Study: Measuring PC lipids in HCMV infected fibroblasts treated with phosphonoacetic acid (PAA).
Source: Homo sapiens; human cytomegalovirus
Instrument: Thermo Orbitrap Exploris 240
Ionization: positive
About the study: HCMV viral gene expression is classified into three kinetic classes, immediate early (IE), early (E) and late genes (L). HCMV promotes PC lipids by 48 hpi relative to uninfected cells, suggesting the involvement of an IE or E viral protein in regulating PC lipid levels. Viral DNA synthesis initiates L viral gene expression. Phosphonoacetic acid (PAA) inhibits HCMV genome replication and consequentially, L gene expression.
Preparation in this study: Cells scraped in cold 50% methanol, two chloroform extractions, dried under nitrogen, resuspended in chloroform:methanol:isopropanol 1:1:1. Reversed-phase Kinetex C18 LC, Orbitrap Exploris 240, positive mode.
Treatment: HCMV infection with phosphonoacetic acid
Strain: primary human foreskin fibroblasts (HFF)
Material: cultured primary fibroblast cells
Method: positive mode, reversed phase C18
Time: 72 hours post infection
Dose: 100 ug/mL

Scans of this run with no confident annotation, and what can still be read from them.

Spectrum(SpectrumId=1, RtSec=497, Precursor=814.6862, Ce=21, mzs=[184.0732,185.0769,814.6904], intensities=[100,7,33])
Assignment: [M+H]+ of SM 42:2;O2, C47H93N2O6P. The selected precursor is its M+1 isotope peak.

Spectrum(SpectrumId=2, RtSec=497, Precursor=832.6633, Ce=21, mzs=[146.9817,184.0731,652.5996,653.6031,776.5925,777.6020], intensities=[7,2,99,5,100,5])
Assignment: Composition C48H91NNaO8+; not identified further. Another ion of the same compound would help confirm this. Much of the strong signal is not assigned to this ion.

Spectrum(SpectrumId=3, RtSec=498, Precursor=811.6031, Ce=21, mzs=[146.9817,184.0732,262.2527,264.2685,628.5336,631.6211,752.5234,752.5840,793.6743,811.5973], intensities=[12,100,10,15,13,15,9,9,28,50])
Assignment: Likely the lipid PC 38:4 (C46H84NO8P, [M+H]+). The selected precursor is its M+1 isotope peak. The spectrum may be mixed.

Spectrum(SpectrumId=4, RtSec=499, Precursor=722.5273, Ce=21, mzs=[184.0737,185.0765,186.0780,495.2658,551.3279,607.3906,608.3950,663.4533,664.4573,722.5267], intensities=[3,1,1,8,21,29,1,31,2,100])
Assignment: Losses from the precursor: C3H9N to 663.4533. Candidate ion formulas, none certain: C45H73NO4P+ (score 0.44, explains 72%). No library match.

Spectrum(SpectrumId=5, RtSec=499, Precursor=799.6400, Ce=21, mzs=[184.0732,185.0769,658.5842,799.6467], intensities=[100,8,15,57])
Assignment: [M+H]+ of PC O-38:3, C46H88NO7P. The selected precursor is its M+1 isotope peak. The spectrum may be mixed.

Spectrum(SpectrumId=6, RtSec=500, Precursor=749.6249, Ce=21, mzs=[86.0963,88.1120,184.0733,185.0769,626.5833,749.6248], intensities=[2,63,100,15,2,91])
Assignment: [M+H]+ of PC O-34:0, C42H86NO7P. The selected precursor is its M+1 isotope peak.

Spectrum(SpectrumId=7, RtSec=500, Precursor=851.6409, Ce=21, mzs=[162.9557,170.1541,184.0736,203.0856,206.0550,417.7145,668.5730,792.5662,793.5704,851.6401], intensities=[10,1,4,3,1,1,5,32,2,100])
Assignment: Likely the lipid SM 42:2;O2 (C47H93N2O6P, [M+K]+). Another ion of the same compound would help confirm this.
Peak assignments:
m/z 162.9557 C2H5KO4P+
m/z 170.1541 C10H20NO+
m/z 203.0856 C16H11+
m/z 792.5662 C44H84KNO6P+ loss of C3H9N
m/z 851.6401 C47H93KN2O6P+ (precursor)

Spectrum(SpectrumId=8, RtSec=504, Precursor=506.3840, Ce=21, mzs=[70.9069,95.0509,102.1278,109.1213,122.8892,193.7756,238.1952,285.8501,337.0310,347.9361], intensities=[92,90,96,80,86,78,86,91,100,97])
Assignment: Ion formula probably C30H52NO5+. A better scan would help confirm this. Much of the strong signal is not assigned to this ion.
